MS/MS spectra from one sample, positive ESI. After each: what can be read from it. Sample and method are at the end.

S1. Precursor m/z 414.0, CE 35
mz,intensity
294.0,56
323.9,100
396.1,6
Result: Reads as inorganic or metal-containing ion. (p = 0.65). Retention 6.0 min.

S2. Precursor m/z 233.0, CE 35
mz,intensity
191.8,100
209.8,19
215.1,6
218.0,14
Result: Reads as inorganic or metal-containing ion. This scan alone may not settle the call. (p = 0.78). Retention 6.1 min.

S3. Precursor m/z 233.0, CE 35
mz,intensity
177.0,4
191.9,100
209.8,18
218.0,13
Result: Reads as inorganic or metal-containing ion. (p = 0.65). Retention 6.2 min.

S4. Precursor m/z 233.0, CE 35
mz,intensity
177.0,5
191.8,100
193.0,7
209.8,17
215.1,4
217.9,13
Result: Reads as inorganic or metal-containing ion. This scan alone may not settle the call. (p = 0.78). Retention 6.2 min.

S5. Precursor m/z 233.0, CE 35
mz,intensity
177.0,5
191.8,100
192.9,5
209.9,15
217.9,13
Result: Reads as inorganic or metal-containing ion. This scan alone may not settle the call. (p = 0.78). Retention 6.3 min.

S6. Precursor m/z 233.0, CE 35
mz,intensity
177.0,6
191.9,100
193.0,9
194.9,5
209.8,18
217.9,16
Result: Reads as inorganic or metal-containing ion. This scan alone may not settle the call. (p = 0.78). Retention 6.3 min.

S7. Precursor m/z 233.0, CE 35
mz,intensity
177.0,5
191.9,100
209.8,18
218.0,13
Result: Reads as inorganic or metal-containing ion. This scan alone may not settle the call. (p = 0.78). Retention 6.4 min.

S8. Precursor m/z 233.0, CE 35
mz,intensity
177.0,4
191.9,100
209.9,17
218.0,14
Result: Reads as inorganic or metal-containing ion. (p = 0.65). Retention 6.6 min.

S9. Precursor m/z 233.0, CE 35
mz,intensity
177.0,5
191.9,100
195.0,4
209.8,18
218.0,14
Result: Reads as inorganic or metal-containing ion. (p = 0.65). Retention 6.7 min.

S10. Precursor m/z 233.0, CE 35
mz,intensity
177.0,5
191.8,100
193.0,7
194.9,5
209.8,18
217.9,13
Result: Reads as inorganic or metal-containing ion. This scan alone may not settle the call. (p = 0.78). Retention 6.7 min.

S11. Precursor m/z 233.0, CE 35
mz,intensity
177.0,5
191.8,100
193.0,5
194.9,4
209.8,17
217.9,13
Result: Reads as inorganic or metal-containing ion. This scan alone may not settle the call. (p = 0.78). Retention 6.8 min.

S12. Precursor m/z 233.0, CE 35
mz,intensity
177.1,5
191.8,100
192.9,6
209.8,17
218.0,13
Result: Reads as inorganic or metal-containing ion. This scan alone may not settle the call. (p = 0.78). Retention 6.8 min.

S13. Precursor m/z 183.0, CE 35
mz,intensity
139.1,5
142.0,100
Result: Reads as inorganic or metal-containing ion. (p = 0.65). Retention 6.8 min.

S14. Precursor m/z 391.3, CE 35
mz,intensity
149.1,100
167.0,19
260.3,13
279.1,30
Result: Best ion formula, uncertain: C24H39O4+. Retention 6.9 min.

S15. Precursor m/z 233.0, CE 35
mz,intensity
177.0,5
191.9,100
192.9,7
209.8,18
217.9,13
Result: Reads as inorganic or metal-containing ion. (p = 0.80). Retention 6.9 min.

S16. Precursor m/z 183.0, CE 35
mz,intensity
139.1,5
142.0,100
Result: Reads as inorganic or metal-containing ion. (p = 0.65). Retention 6.9 min.

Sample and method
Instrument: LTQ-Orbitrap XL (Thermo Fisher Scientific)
Run details: a blank or control run
Title: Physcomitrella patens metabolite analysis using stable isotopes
